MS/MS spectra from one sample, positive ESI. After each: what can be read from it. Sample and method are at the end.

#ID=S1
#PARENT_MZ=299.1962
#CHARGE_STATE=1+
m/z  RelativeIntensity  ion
65.9092  3
70.0361  3
70.0653  6  C4H8N+
72.0811  3  C4H10N+
84.0809  18  C5H10N+
86.0967  5  C5H12N+
94.0990  3
115.1270  3
123.0540  4
138.0914  7  C8H12NO+ (C7H15NO3 lost)
181.8015  4
194.1534  56  C12H20NO+ (C3H7NO3 lost)
238.1419  7
299.1959  100  C15H27N2O4+ (precursor)
$$$$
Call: Tentative composition C15H27N2O4+. Confidence 0.89. Elutes at 136 s.

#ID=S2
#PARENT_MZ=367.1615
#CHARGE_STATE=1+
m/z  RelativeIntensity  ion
70.0657  4  C4H8N+
72.0809  4
84.0807  26  C5H10N+
86.0964  12  C5H12N+
110.0718  4
116.0705  3
130.0861  11  C6H12NO2+
147.0919  23  C9H11N2+
220.1334  5  C13H18NO2+ (C3H5N3O4 lost)
238.1435  15  C13H20NO3+ (C3H3N3O3 lost)
281.1491  100  C14H21N2O4+ (C2H2N2O2 lost)
282.1530  11
338.3634  2
350.1349  28  C16H20N3O6+ (NH3 lost)
$$$$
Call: Tentative composition C16H23N4O6+. A better scan would help confirm this. Confidence 0.78. Elutes at 137 s.

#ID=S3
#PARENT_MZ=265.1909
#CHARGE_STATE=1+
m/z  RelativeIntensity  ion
80.0497  17  C5H6N+ (C10H19NO2 lost)
84.0808  100  C5H10N+ (C10H15NO2 lost)
116.0705  15  C5H10NO2+ (C10H15N lost)
120.0810  14  C8H10N+ (C7H15NO2 lost)
122.0713  19
130.0858  25  C6H12NO2+ (C9H13N lost)
134.0964  15  C9H12N+ (C6H13NO2 lost)
136.1121  38  C9H14N+ (C6H11NO2 lost)
148.1119  40  C10H14N+ (C5H11NO2 lost)
202.1590  39  C14H20N+ (CH5NO2 lost)
204.1747  78  C14H22N+ (CH3NO2 lost)
209.1288  25  C11H17N2O2+ (C4H8 lost)
220.1694  24  C14H22NO+ (CH3NO lost)
265.1913  80  C15H25N2O2+ (precursor)
$$$$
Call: Tentative composition C15H25N2O2+. Class: Carboxylic acids and derivatives. Confidence 0.79. Elutes at 138 s.

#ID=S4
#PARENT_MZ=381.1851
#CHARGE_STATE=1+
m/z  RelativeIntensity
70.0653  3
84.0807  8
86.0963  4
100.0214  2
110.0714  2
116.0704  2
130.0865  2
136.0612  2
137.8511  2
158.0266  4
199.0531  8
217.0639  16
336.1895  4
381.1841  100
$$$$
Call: By mass alone: 130.0865 C6H12NO2+, 116.0704 C5H10NO2+, 110.0714 C5H8N3+, 86.0963 C5H12N+, 84.0807 C5H10N+, 70.0653 C4H8N+. Elutes at 138 s.

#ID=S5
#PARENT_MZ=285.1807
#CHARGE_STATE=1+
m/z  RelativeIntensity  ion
70.0653  4  C4H8N+
80.0510  3
84.0811  5  C5H10N+
89.9206  3
101.0597  22  C5H9O2+ (C9H16N2O2 lost)
108.0805  4  C7H10N+ (C7H15NO4 lost)
110.0713  5
117.8890  3
150.0910  4  C9H12NO+ (C5H13NO3 lost)
168.1025  13  C9H14NO2+ (C5H11NO2 lost)
188.0681  5
213.1603  4  C11H21N2O2+ (C3H4O2 lost)
267.0913  5
285.1806  100  C14H25N2O4+ (precursor)
$$$$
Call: Tentative composition C14H25N2O4+. Confidence 0.58. Elutes at 139 s.
Candidates for C14H24N2O4 [M+H]+, with the chance of each: O=C(O)CCCCN=CCCC=NCCCCC(=O)O (in silico), p=0.13 | not listed, p=0.87

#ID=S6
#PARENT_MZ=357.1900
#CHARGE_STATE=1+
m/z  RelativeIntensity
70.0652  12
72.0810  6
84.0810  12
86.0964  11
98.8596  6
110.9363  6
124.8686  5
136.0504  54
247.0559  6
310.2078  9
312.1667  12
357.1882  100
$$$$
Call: By mass alone: 86.0964 C5H12N+, 84.0810 C5H10N+, 72.0810 C4H10N+, 70.0652 C4H8N+. Elutes at 139 s.

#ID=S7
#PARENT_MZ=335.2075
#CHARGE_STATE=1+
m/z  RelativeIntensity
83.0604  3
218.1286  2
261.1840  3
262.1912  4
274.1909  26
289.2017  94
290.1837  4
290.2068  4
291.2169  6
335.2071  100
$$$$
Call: Neutral losses: CH2O2 to 289.2017. Tentative formulas, best first: C17H27N4O3+ (score 0.84, explains 84%); C16H31O7+ (score 0.15, explains 37%). The first would be C17H26N4O3 as [M+H]+. If C17H27N4O3+: fragments: 291.2169 C16H27N4O+, 289.2017 C16H25N4O+, 274.1909 C16H24N3O+, 262.1912 C15H24N3O+. Elutes at 140 s.

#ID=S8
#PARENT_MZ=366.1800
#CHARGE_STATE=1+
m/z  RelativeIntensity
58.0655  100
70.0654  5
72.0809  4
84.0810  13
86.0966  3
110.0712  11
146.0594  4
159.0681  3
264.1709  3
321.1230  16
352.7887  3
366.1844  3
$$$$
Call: Neutral losses: C2H7N to 321.1230. By mass alone: 110.0712 C5H8N3+, 84.0810 C5H10N+, 70.0654 C4H8N+, 58.0655 C3H8N+. Tentative formulas, best first: C21H24N3O3+ (score 0.30, explains 95%). Elutes at 140 s.

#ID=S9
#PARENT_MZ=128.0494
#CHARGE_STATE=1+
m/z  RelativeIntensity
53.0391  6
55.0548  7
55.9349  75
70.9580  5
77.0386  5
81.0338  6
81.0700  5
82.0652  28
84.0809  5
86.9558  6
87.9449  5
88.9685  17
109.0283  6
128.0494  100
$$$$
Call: Ion formula C9H6N+; adduct and structure open. Another ion of the same compound would help confirm this. Elutes at 141 s.

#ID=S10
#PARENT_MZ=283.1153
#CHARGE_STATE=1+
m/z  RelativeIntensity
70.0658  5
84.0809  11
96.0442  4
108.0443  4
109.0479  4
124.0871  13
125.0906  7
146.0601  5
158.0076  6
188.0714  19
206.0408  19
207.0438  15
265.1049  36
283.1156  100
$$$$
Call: Neutral losses: H2O to 265.1049. By mass alone: 124.0871 C6H10N3+, 108.0443 C6H6NO+, 96.0442 C5H6NO+, 84.0809 C5H10N+, 70.0658 C4H8N+. Elutes at 141 s.

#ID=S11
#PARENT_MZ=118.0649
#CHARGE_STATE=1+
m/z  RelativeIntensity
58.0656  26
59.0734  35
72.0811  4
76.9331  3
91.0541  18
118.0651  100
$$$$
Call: Ion formula C8H8N+; adduct and structure open. Elutes at 143 s.

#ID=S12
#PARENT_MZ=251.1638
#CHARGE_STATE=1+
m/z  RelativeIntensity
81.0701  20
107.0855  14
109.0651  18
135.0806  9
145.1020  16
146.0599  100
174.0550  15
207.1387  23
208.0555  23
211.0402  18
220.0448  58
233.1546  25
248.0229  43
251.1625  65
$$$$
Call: Neutral losses: H2O to 233.1546. By mass alone: 135.0806 C9H11O+, 109.0651 C7H9O+, 107.0855 C8H11+, 81.0701 C6H9+. Elutes at 143 s.

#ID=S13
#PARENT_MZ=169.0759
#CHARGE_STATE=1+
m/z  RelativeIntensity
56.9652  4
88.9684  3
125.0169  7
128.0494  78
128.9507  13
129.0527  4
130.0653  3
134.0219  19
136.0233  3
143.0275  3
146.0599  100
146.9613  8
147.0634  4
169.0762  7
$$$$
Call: Probably not a sample metabolite as such: calcium adduct ion, CaC5H13N4+. Confidence 0.74. Elutes at 143 s.

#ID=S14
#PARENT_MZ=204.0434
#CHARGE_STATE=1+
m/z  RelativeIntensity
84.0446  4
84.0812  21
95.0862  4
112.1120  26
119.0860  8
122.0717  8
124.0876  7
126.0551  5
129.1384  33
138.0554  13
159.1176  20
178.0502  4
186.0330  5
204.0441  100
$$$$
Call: Tentative composition C6H10N3O3S+. A better scan would help confirm this. Elutes at 143 s.

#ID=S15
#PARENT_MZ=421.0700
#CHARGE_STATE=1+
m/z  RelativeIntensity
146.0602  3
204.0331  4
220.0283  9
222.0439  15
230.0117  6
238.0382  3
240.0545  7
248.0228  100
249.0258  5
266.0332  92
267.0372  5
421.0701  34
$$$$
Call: Tentative formulas, best first: C18H17N2O8S+ (score 0.52, explains 100%). The first would be C18H16N2O8S as [M+H]+. If C18H17N2O8S+: main product ions: 266.0332 C8H12NO7S+, 248.0228 C8H10NO6S+, 230.0117 C8H8NO5S+, 220.0283 C7H10NO5S+. Elutes at 144 s.

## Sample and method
Source: Mus musculus
Acquired on: Q Exactive
Study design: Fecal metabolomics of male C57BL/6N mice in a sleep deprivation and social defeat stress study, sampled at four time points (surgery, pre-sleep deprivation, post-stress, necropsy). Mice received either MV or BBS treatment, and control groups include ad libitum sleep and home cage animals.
This injection: strain: C57BL/6N; treatment: BBS (control); material: stool; extract: methanol-water (1:1); method: C18 reverse phase, positive mode, Q Exactive; latitude and longitude as deposited: 42.06 N, 87.67 W; time: pre sleep deprivation; sleep: ad libitum
Title: ONR Primary - Stool
Repository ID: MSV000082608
